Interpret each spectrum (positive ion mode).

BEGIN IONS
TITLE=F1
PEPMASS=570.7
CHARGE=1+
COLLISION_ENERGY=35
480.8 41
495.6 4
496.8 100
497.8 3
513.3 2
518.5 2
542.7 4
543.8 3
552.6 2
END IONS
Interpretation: Reads as inorganic or metal-containing ion. Estimated probability 0.65. tR 106.3 min.

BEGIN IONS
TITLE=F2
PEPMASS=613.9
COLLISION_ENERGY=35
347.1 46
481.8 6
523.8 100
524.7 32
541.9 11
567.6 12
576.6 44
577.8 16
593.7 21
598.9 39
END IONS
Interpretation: Reads as inorganic or metal-containing ion. Estimated probability 0.65. tR 106.7 min.

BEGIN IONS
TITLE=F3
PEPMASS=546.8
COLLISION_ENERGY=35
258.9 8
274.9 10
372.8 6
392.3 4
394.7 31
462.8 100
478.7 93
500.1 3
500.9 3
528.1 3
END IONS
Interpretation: Reads as inorganic or metal-containing ion. Estimated probability 0.65. tR 10.7 min.

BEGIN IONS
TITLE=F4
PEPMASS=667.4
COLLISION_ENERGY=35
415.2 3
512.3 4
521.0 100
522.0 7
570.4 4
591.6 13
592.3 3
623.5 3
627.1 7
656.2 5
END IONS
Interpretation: Reads as multiply charged ion. Another ion of the same compound would help confirm this. Estimated probability 0.90. The spectrum may be mixed. tR 37.5 min.

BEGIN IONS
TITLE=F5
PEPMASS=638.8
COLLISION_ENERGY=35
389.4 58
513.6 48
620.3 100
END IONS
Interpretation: Reads as multiply charged ion. Another ion of the same compound would help confirm this. Estimated probability 0.90. tR 63.1 min.

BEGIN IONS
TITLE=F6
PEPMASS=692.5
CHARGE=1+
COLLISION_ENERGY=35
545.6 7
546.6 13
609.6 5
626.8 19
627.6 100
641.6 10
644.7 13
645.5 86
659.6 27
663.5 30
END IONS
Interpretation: Reads as inorganic or metal-containing ion. Estimated probability 0.65. tR 102.5 min.

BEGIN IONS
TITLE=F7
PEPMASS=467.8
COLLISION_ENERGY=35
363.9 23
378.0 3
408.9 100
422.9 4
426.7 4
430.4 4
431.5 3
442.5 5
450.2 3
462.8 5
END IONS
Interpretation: Reads as inorganic or metal-containing ion. Estimated probability 0.65. tR 106.5 min.

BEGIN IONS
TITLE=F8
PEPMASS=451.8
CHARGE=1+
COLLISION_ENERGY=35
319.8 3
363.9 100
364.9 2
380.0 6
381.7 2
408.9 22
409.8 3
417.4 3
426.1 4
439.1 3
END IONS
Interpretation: Reads as inorganic or metal-containing ion. Estimated probability 0.65. tR 106.5 min.

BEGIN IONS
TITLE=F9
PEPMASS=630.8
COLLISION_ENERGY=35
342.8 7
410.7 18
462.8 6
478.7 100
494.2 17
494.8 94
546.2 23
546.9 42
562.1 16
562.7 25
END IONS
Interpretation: Reads as inorganic or metal-containing ion. Estimated probability 0.65. tR 10.8 min.

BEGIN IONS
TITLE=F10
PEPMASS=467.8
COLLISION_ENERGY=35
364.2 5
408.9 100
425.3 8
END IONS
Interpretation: Reads as inorganic or metal-containing ion. Estimated probability 0.65. tR 107.0 min.

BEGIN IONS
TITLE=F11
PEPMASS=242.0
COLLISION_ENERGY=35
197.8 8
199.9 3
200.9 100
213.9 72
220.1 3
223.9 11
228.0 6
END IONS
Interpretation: Reads as inorganic or metal-containing ion. Estimated probability 0.65. tR 105.2 min.

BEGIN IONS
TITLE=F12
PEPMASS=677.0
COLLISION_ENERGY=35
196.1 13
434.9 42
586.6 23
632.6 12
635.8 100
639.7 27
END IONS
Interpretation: Reads as inorganic or metal-containing ion. Estimated probability 0.65. tR 107.0 min.

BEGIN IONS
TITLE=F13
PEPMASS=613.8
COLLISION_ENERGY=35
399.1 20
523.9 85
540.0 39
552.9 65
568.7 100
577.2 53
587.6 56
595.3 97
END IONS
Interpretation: Reads as inorganic or metal-containing ion. Estimated probability 0.65. tR 107.0 min.

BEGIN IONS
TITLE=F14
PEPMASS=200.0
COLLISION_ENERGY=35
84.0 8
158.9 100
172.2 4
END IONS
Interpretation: Reads as inorganic or metal-containing ion. Estimated probability 0.65. tR 22.0 min.

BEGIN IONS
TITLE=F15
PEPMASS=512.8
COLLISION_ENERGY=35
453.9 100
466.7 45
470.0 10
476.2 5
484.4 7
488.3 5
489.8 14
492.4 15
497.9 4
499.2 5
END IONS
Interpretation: Reads as inorganic or metal-containing ion. Estimated probability 0.65. tR 106.3 min.

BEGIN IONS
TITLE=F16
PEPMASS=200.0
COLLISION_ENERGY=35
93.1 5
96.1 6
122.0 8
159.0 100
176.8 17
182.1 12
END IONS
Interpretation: Reads as inorganic or metal-containing ion. Estimated probability 0.65. tR 28.6 min.

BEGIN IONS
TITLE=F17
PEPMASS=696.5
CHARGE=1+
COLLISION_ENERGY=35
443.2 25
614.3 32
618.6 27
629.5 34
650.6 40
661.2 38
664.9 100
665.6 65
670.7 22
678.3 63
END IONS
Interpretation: Reads as inorganic or metal-containing ion. Estimated probability 0.65. tR 94.6 min.

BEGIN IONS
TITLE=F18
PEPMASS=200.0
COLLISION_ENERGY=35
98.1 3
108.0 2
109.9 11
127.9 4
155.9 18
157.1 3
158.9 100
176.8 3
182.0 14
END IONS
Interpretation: Reads as inorganic or metal-containing ion. Estimated probability 0.65. tR 31.1 min.

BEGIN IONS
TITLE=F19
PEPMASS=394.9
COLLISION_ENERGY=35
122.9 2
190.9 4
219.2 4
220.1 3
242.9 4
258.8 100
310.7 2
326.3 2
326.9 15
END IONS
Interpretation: Reads as inorganic or metal-containing ion. Estimated probability 0.65. tR 10.6 min.

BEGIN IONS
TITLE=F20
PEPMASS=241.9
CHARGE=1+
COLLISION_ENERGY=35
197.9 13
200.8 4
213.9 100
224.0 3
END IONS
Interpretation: Reads as inorganic or metal-containing ion. Estimated probability 0.65. tR 105.9 min.

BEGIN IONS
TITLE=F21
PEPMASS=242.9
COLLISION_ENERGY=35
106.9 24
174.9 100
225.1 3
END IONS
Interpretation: Reads as inorganic or metal-containing ion. Estimated probability 0.65. tR 10.7 min.

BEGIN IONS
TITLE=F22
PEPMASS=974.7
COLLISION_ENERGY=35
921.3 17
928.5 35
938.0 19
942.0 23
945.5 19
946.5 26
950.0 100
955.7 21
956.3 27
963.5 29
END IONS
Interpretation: Reads as multiply charged ion. Another ion of the same compound would help confirm this. Estimated probability 0.90. The spectrum may be mixed. tR 52.3 min.

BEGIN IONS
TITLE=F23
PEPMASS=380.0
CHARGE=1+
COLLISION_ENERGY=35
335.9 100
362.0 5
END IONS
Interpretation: Reads as inorganic or metal-containing ion. Estimated probability 0.65. tR 13.4 min.

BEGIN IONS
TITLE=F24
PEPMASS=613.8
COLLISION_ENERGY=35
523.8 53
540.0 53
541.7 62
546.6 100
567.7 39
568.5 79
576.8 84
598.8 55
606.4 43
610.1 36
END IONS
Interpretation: Reads as inorganic or metal-containing ion. Estimated probability 0.65. tR 106.8 min.

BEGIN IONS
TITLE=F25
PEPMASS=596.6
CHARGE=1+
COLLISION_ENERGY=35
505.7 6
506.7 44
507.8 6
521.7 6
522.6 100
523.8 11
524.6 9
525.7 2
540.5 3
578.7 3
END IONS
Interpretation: Reads as inorganic or metal-containing ion. Estimated probability 0.65. tR 106.3 min.

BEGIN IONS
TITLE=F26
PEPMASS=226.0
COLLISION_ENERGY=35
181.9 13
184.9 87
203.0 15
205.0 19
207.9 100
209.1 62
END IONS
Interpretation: Reads as inorganic or metal-containing ion. Estimated probability 0.65. tR 15.3 min.

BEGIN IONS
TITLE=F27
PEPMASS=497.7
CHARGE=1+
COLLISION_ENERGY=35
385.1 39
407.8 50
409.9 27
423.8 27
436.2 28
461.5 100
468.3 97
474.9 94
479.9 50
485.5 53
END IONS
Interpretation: Reads as inorganic or metal-containing ion. Estimated probability 0.65. tR 106.3 min.

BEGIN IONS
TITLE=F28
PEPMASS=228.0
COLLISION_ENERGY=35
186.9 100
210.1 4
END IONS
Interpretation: Reads as inorganic or metal-containing ion. Estimated probability 0.65. tR 22.0 min.

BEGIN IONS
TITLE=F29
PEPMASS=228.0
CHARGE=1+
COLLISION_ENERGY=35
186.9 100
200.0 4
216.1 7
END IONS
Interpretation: Reads as inorganic or metal-containing ion. Estimated probability 0.65. tR 105.2 min.

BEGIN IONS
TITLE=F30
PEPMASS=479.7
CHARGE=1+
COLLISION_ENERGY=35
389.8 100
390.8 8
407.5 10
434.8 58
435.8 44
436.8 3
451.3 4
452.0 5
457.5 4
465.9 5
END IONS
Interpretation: Reads as inorganic or metal-containing ion. Estimated probability 0.65. tR 106.6 min.

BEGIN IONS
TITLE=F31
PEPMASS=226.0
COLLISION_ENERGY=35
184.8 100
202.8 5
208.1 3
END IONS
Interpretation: Reads as inorganic or metal-containing ion. Estimated probability 0.65. tR 105.1 min.

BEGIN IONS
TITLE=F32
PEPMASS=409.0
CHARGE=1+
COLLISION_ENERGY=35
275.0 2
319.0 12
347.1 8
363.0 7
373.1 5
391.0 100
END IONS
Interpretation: Reads as inorganic or metal-containing ion. A better scan would help confirm this. Estimated probability 0.78. tR 13.6 min.

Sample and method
Listed for the study as a whole: food metagenome, blank sample
MS platform: LTQ-FT (Thermo Fisher Scientific)
Sample: food: Tofu; organism: food metagenome
Title: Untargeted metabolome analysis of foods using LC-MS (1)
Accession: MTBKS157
